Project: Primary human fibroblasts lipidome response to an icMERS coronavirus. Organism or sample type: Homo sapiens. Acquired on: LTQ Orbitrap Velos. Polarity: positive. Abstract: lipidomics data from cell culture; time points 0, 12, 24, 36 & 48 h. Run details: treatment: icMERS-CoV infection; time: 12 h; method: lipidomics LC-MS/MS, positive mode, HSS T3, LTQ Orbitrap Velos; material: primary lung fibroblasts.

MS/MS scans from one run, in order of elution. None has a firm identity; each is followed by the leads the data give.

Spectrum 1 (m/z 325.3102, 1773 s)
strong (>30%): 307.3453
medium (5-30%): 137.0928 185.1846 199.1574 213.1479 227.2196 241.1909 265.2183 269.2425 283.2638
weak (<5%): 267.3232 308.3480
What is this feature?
Tentative composition C21H41O2+. This scan alone may not settle the call. Some main peaks are unassigned, so the spectrum may be mixed.

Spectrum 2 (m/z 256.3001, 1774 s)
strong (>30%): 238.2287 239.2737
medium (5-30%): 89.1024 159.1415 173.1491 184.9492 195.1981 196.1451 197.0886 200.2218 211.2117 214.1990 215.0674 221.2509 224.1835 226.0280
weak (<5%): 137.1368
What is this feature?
Tentative composition C17H38N+. Some main peaks are unassigned, so the spectrum may be mixed.

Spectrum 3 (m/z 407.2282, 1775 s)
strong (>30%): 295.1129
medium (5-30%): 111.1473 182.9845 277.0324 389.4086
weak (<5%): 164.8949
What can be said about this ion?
Composition C20H39O4S2+; not identified further. This scan alone may not settle the call. Some main peaks are unassigned, so the spectrum may be mixed.

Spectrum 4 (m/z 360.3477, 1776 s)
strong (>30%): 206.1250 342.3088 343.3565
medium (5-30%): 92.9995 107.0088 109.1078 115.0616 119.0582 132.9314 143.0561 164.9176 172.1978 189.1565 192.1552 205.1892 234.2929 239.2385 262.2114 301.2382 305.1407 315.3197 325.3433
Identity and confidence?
Tentative composition C21H46NO3+. This scan alone may not settle the call. Some main peaks are unassigned, so the spectrum may be mixed.

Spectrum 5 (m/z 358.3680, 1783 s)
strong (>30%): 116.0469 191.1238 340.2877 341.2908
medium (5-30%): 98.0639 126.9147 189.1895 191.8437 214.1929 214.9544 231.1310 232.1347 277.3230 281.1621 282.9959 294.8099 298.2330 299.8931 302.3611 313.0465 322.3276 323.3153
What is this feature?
Tentative composition C22H48NO2+.

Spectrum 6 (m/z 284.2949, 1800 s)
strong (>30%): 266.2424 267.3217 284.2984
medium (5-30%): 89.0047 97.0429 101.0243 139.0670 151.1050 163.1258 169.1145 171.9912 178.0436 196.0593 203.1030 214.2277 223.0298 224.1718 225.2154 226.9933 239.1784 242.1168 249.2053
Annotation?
Tentative composition C18H38NO+. Some main peaks are unassigned, so the spectrum may be mixed.

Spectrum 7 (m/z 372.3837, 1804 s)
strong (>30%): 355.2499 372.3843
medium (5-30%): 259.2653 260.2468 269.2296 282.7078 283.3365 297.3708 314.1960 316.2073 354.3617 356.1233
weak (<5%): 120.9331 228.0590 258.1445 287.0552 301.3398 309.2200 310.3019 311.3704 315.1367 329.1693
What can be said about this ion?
Tentative composition C23H50NO2+.

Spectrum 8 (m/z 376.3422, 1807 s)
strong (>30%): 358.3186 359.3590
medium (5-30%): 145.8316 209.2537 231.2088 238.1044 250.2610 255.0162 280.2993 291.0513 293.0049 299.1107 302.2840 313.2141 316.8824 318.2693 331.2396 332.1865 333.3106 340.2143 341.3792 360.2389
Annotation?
Tentative composition C21H46NO4+. This scan alone may not settle the call. Some main peaks are unassigned, so the spectrum may be mixed.

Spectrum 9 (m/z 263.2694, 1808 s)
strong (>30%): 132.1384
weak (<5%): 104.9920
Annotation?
Tentative composition C14H35N2O2+. (p = 0.74)

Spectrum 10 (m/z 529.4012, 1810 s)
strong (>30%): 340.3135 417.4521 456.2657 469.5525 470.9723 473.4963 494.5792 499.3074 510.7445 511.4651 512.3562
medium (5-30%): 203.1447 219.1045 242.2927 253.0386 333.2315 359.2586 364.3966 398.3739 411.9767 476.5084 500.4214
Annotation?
Tentative composition C32H53N2O4+. This scan alone may not settle the call. Some main peaks are unassigned, so the spectrum may be mixed.

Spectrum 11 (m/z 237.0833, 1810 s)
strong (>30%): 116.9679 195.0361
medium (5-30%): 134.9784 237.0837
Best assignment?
Likely calcium adduct ion: CaC8H21O3S+. (p = 0.93)

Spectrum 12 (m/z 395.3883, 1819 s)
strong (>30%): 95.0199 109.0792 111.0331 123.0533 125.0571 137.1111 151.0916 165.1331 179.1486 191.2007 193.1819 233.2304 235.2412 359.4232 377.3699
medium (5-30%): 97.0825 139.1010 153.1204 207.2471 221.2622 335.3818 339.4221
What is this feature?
Composition C26H51O2+; not identified further. This scan alone may not settle the call. Some main peaks are unassigned, so the spectrum may be mixed.

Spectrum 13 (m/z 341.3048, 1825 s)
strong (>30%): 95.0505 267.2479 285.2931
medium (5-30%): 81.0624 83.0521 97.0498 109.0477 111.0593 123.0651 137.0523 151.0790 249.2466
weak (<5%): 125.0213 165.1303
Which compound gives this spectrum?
Tentative composition C21H41O3+. This scan alone may not settle the call. Some main peaks are unassigned, so the spectrum may be mixed.

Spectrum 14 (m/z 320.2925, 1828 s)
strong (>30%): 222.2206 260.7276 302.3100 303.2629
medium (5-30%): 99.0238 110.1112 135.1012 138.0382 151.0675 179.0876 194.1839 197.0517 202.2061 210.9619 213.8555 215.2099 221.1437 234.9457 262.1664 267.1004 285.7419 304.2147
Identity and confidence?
Tentative composition C19H39NNaO+. This ion alone may not settle the call. Some main peaks are unassigned, so the spectrum may be mixed.

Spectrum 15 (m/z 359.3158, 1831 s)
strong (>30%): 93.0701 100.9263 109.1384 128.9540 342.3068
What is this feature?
Tentative composition C21H43O4+. This scan alone may not settle the call.

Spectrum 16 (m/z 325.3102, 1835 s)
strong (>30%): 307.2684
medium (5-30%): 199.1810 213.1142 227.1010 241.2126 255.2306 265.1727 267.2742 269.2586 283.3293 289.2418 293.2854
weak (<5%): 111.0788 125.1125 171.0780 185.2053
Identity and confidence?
Composition C21H41O2+; not identified further. This scan alone may not settle the call. Some main peaks are unassigned, so the spectrum may be mixed.

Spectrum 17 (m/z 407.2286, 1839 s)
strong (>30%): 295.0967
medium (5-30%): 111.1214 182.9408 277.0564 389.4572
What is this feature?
Composition C20H39O4S2+; not identified further. This scan alone may not settle the call. Some main peaks are unassigned, so the spectrum may be mixed.

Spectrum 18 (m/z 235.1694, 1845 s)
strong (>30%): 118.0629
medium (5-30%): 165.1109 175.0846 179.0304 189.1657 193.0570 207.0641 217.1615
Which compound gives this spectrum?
Composition C15H23O2+; not identified further. This scan alone may not settle the call. Some main peaks are unassigned, so the spectrum may be mixed.

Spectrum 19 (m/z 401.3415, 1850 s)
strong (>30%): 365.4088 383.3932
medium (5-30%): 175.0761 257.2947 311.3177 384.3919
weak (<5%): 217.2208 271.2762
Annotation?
Composition C27H45O2+; not identified further. This scan alone may not settle the call. Some main peaks are unassigned, so the spectrum may be mixed.

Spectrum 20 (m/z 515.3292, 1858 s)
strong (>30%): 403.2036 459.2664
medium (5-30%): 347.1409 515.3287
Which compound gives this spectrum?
Assigned ions: 459.2664 C27H40O4P+, 403.2036 C23H32O4P+, 347.1409 C19H24O4P+. Ion C31H48O4P+, likely [M+H]+ of C31H47O4P; structure open. (p = 0.85)

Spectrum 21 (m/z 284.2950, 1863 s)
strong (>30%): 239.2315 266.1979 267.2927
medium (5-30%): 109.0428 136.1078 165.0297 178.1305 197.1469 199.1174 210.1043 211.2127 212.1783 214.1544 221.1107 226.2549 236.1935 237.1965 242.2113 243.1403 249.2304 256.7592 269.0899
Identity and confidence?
Composition C18H38NO+; not identified further.

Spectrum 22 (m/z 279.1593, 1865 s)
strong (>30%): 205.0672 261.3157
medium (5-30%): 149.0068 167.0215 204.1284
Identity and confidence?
Composition C16H23O4+; not identified further. This scan alone may not settle the call. Some main peaks are unassigned, so the spectrum may be mixed.
